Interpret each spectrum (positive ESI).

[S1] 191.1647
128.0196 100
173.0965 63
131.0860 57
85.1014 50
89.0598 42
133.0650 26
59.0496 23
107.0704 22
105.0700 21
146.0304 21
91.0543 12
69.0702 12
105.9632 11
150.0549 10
Ion C10H23O3+, likely [M+H]+ of C10H22O3; structure open. Much of the strong signal is not assigned to this ion. Elutes at 3.7 min.

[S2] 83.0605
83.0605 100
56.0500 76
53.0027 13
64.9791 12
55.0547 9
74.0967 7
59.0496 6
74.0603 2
Ion C4H7N2+, likely [M+H]+ of C4H6N2; structure open. Elutes at 3.8 min.
Ranked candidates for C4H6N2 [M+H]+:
- Fomepizole, Cc1cn[nH]c1: 42%
- 4-methylimidazole, Cc1cnc[nH]1: 8%
- other: 50%
Fragment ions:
- 56.0500 C3H6N+ (HCN lost)
- 83.0605 precursor

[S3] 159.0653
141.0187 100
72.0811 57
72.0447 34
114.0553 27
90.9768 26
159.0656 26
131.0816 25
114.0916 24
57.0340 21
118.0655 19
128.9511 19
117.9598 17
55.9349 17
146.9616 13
Ion formula probably C7H11O4+. This spectrum alone may not be enough to confirm it. Much of the strong signal is not assigned to this ion. Elutes at 3.8 min.

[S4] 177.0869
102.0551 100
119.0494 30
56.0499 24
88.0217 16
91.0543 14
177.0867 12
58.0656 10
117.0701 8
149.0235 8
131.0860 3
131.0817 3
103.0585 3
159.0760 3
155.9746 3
[M+H]+ of C6H12N2O4; best candidate, uncertain: Ethylenediaminediacetic acid, O=C(O)CNCCNCC(=O)O. Likely class: Carboxylic acids and derivatives. Elutes at 3.8 min.
Ranked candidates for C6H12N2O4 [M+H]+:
- Ethylenediaminediacetic acid, O=C(O)CNCCNCC(=O)O: 59%
- 2-amino-3-(carboxymethylamino)butanoic acid, CC(NCC(=O)O)C(N)C(=O)O: 10%
- 2-amino-4-(2-aminoacetyl)oxybutanoic acid, NCC(=O)OCCC(N)C(=O)O: 6%
- other: 25%
Fragment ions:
- 56.0499 C3H6N+ (C3H7NO4 lost)
- 58.0656 C3H8N+ (C3H5NO4 lost)
- 102.0551 C4H8NO2+ (C2H5NO2 lost)
- 177.0867 precursor

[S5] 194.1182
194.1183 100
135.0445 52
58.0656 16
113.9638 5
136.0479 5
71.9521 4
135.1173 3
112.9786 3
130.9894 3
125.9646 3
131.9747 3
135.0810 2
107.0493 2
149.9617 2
Ion C11H16NO2+, likely [M]+ of C11H16NO2; structure open. Elutes at 3.8 min.
Ranked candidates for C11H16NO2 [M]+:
- (4-carboxyphenyl)methyl-trimethylazanium, C[N+](C)(C)Cc1ccc(C(=O)O)cc1: 51%
- (3-carboxyphenyl)methyl-trimethylazanium, C[N+](C)(C)Cc1cccc(C(=O)O)c1: 6%
- other: 43%
Fragment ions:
- 58.0656 C3H8N+ (C8H8O2 lost)
- 107.0493 C7H7O+ (C4H9NO lost)
- 135.0445 C8H7O2+ (C3H9N lost)
- 135.0810 C9H11O+ (C2H5NO lost)
- 135.1173 C10H15+ (CHNO2 lost)
- 194.1183 precursor

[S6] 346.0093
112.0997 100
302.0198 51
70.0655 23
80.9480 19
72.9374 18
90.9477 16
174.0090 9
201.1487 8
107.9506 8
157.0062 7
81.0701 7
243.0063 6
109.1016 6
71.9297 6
Probably not a sample metabolite as such: iron adduct ion, FeC10H14N2O8+. This scan alone may not settle the call. Elutes at 3.8 min.

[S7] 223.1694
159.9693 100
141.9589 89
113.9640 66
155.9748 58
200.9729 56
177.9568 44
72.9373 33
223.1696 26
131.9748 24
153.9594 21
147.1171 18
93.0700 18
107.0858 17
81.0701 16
Composition C14H23O2+; not identified further. Another ion of the same compound would help confirm this. Much of the strong signal is not assigned to this ion. Elutes at 3.8 min.

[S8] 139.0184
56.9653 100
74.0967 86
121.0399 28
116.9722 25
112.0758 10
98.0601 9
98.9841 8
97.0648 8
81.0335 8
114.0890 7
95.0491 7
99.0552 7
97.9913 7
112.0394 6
No formula scored well. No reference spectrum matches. Elutes at 3.8 min.

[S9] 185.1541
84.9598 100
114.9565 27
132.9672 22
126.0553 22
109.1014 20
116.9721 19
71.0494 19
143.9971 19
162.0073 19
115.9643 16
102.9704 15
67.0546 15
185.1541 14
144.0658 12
Ion formula probably C11H21O2+. This scan alone may not settle the call. Much of the strong signal is not assigned to this ion. Elutes at 3.9 min.

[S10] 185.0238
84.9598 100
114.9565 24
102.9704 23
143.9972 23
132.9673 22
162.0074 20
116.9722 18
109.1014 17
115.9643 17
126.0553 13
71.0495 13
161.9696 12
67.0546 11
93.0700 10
Likely inorganic or metal-containing ion. Elutes at 3.9 min.

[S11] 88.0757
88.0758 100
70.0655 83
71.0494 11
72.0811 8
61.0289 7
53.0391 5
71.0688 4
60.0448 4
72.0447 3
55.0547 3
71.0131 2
Ion C4H10NO+, likely [M+H]+ of C4H9NO; structure open. Elutes at 3.9 min.
Ranked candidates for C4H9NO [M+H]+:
- 2-(1-Aziridinyl)ethanol, OCCN1CC1: 23%
- butanal oxime, CCCC=NO: 5%
- other: 72%
Fragment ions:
- 53.0391 C4H5+ (H2O + NH3 lost)
- 60.0448 C2H6NO+ (C2H4 lost)
- 70.0655 C4H8N+ (H2O lost)
- 71.0494 C4H7O+ (NH3 lost)
- 88.0758 precursor

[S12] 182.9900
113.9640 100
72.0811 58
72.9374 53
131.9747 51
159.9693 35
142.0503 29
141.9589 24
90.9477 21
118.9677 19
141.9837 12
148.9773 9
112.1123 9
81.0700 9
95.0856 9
Likely inorganic or metal-containing ion. Elutes at 3.9 min.

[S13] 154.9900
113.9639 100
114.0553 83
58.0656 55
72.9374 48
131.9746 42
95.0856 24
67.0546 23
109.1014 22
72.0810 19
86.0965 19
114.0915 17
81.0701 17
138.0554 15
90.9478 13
Probably not a sample metabolite as such: iron adduct ion, FeC4H7N2O+. Elutes at 3.9 min.

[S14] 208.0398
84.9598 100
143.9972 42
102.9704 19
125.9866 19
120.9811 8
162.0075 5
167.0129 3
Probably not a sample metabolite as such: calcium adduct ion, CaC7H10N3O2+. Elutes at 3.9 min.

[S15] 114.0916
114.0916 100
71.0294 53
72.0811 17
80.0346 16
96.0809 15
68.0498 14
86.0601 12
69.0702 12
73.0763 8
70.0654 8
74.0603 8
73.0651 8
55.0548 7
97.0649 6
Ion C6H12NO+, likely [M+H]+ of C6H11NO; structure open. Elutes at 4.0 min.
Fragment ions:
- 55.0548 C4H7+ (C2H5NO lost)
- 68.0498 C4H6N+ (C2H6O lost)
- 69.0702 C5H9+ (CH3NO lost)
- 70.0654 C4H8N+ (C2H4O lost)
- 72.0811 C4H10N+ (C2H2O lost)
- 73.0651 C4H9O+ (C2H3N lost)
- 74.0603 C3H8NO+ (C3H4 lost)
- 86.0601 C4H8NO+ (C2H4 lost)
- 96.0809 C6H10N+ (H2O lost)
- 97.0649 C6H9O+ (NH3 lost)
- 114.0916 precursor

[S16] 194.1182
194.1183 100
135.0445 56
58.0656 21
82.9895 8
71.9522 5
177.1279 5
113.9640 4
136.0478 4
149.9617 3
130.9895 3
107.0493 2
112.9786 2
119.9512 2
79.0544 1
Ion C11H16NO2+, likely [M+H]+ of C11H15NO2; structure open. This scan alone may not settle the call. Elutes at 4.0 min.
Ranked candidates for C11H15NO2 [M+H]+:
- Butyl 4-aminobenzoate, CCCCOC(=O)c1ccc(N)cc1: 4%
- CNC(C)Cc1cccc(C(=O)O)c1 (in silico): 3%
- 4-[2-(methylamino)propyl]benzoic acid, CNC(C)Cc1ccc(C(=O)O)cc1: 3%
- other: 90%
Fragment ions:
- 58.0656 C3H8N+ (C8H8O2 lost)
- 107.0493 C7H7O+ (C4H9NO lost)
- 135.0445 C8H7O2+ (C3H9N lost)
- 194.1183 precursor

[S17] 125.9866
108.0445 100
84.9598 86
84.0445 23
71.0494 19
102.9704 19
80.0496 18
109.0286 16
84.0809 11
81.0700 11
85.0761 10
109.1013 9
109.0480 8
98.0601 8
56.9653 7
Probably not a sample metabolite as such: calcium adduct ion, CaC3H4NO2+. This scan alone may not settle the call. Elutes at 4.0 min.

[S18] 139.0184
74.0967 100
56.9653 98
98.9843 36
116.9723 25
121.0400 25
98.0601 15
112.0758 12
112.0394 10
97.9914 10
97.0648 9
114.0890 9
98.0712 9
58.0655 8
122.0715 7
No formula scored well. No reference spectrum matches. Elutes at 4.0 min.

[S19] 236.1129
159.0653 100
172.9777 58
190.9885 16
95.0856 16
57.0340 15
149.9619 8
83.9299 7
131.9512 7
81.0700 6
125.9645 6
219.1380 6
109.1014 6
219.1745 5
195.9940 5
[M+NH4]+ of C9H14O6, probably triacetin, CC(=O)OCC(COC(C)=O)OC(C)=O. Elutes at 4.1 min.
Ranked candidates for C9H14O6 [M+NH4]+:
- triacetin, CC(=O)OCC(COC(C)=O)OC(C)=O: 80%
- 1,1-diacetyloxypropan-2-yl acetate, CC(=O)OC(C)C(OC(C)=O)OC(C)=O: 4%
- other: 16%
Fragment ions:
- 57.0340 C3H5O+ (C6H13NO5 lost)
- 81.0700 C6H9+ (C3H9NO6 lost)
- 95.0856 C7H11+ (C2H7NO6 lost)
- 109.1014 C8H13+ (CH5NO6 lost)
- 159.0653 C7H11O4+ (C2H7NO2 lost)

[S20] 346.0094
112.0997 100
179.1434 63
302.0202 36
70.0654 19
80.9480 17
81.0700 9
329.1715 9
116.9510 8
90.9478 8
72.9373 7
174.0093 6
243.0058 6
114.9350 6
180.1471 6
Probably not a sample metabolite as such: iron adduct ion, FeC10H14N2O8+. This scan alone may not settle the call. Elutes at 4.1 min.

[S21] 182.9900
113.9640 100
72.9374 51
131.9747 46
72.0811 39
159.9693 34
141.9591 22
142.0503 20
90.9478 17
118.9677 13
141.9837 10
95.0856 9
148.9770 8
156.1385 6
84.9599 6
Likely inorganic or metal-containing ion. This scan alone may not settle the call. Elutes at 4.1 min.

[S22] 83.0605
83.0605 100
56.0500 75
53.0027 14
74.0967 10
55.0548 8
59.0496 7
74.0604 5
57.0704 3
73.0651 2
Ion C4H7N2+, likely [M+H]+ of C4H6N2; structure open. Elutes at 4.1 min.
Ranked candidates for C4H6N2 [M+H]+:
- Fomepizole, Cc1cn[nH]c1: 42%
- 4-methylimidazole, Cc1cnc[nH]1: 8%
- other: 50%
Fragment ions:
- 56.0500 C3H6N+ (HCN lost)
- 83.0605 precursor

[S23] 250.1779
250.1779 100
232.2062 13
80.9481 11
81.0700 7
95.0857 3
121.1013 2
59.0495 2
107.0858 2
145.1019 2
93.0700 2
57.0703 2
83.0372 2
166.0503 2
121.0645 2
Composition C13H25NNaO2+; not identified further. Another ion of the same compound would help confirm this. Elutes at 4.1 min.

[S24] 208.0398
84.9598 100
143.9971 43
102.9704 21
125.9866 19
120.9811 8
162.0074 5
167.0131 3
Probably not a sample metabolite as such: calcium adduct ion, CaC7H10N3O2+. Elutes at 4.1 min.

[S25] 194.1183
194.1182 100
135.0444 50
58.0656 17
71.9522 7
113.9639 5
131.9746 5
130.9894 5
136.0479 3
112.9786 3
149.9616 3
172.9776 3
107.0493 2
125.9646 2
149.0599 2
Ion C11H16NO2+, likely [M]+ of C11H16NO2; structure open. Elutes at 4.2 min.
Ranked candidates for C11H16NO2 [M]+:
- (4-carboxyphenyl)methyl-trimethylazanium, C[N+](C)(C)Cc1ccc(C(=O)O)cc1: 48%
- (3-carboxyphenyl)methyl-trimethylazanium, C[N+](C)(C)Cc1cccc(C(=O)O)c1: 3%
- other: 49%
Fragment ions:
- 58.0656 C3H8N+ (C8H8O2 lost)
- 107.0493 C7H7O+ (C4H9NO lost)
- 135.0444 C8H7O2+ (C3H9N lost)
- 149.0599 C9H9O2+ (C2H7N lost)
- 194.1182 precursor

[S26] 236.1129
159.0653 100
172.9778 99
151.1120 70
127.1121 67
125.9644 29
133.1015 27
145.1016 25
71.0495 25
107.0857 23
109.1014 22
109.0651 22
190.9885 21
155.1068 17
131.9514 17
Ion formula probably C9H18NO6+. Elutes at 4.3 min.

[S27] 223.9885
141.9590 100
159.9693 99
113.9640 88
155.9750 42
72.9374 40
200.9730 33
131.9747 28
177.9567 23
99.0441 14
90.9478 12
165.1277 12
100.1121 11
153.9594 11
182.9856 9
Likely inorganic or metal-containing ion. Elutes at 4.3 min.

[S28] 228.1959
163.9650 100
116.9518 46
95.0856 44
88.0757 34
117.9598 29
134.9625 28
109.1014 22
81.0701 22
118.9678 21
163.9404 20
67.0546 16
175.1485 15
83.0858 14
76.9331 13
Ion formula probably C13H26NO2+. Much of the strong signal is not assigned to this ion. Elutes at 4.3 min.

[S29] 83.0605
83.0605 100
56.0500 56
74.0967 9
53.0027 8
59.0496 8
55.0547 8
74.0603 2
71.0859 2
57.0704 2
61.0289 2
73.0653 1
[M+H]+ of C4H6N2; best candidate, uncertain: Fomepizole, Cc1cn[nH]c1. Elutes at 4.3 min.
Ranked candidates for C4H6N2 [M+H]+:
- Fomepizole, Cc1cn[nH]c1: 62%
- 4-methylimidazole, Cc1cnc[nH]1: 6%
- other: 32%
Fragment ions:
- 56.0500 C3H6N+ (HCN lost)
- 83.0605 precursor

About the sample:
Source: Mus musculus
MS platform: Q Exactive
Study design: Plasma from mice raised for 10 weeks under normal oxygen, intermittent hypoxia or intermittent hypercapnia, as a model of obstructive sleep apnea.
Sample metadata: time: 10 weeks; material: blood plasma
Title: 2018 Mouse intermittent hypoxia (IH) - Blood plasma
